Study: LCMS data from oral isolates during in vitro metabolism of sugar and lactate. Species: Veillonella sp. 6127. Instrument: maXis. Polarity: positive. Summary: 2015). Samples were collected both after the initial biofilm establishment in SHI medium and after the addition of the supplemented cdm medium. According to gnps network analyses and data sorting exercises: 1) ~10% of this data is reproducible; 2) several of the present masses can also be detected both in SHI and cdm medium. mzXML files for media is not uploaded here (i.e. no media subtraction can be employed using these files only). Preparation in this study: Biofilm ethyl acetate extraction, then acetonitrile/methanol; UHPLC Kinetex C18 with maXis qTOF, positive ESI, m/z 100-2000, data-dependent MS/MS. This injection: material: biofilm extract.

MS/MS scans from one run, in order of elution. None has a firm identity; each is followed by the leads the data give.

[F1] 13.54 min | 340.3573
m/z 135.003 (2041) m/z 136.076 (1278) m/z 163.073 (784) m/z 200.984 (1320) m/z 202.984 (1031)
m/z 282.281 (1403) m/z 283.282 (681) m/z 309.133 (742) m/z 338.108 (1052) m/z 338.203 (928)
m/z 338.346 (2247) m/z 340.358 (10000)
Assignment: Best ion formula, uncertain: C22H46NO+. A better scan would help confirm this.

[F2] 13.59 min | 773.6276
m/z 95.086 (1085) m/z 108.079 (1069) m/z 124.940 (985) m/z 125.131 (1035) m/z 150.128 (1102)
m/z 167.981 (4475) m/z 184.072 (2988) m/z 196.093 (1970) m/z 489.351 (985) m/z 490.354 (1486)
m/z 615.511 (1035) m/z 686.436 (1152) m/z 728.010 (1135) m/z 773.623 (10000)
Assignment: Low-mass fragments fit 125.131 C9H17+.

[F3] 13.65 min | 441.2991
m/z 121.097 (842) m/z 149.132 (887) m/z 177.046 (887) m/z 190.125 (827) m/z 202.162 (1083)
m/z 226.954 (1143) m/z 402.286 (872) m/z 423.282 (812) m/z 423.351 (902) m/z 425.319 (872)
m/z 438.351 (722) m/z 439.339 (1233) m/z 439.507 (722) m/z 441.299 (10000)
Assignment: Ion formula C26H42NaO4+; adduct and structure open. This ion alone may not settle the call.

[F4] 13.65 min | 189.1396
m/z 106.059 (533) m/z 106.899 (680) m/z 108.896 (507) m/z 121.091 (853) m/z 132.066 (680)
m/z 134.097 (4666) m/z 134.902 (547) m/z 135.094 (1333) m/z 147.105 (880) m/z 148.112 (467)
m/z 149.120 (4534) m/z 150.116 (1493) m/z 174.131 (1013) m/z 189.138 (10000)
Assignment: Ion C12H17N2+, likely [M+H]+ of C12H16N2; structure open.
Peak formulas, by exact mass: 134.097 C9H12N+ (C3H5N lost); 148.112 C10H14N+ (C2H3N lost); 189.138 C12H17N2+ (precursor)

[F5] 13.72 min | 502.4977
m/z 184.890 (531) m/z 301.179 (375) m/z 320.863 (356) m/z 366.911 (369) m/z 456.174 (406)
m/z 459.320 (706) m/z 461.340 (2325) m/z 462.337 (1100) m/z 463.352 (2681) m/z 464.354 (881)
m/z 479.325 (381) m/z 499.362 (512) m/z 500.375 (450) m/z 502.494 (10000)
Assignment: Best ion formula, uncertain: C32H65NNaO+. This ion alone may not settle the call.

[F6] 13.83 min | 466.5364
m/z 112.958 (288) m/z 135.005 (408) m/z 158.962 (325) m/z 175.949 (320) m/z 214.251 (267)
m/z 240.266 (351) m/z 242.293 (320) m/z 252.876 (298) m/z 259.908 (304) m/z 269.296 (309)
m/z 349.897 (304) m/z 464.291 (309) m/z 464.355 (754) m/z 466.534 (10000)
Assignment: Best ion formula, uncertain: C32H68N+.

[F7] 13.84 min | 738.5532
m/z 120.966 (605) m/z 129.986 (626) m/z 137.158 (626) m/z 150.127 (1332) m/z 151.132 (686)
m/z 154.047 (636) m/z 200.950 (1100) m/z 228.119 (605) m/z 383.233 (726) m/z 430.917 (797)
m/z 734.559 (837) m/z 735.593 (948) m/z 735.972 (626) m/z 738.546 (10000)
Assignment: Best ion formula, uncertain: C40H77NNaO9+. This ion alone may not settle the call.

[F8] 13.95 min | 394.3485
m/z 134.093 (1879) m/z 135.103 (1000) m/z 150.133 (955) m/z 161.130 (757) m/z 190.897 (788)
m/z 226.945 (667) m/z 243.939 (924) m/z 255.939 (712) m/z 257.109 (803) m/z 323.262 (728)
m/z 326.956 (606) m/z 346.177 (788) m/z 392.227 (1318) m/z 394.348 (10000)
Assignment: Best ion formula, uncertain: C28H44N+.
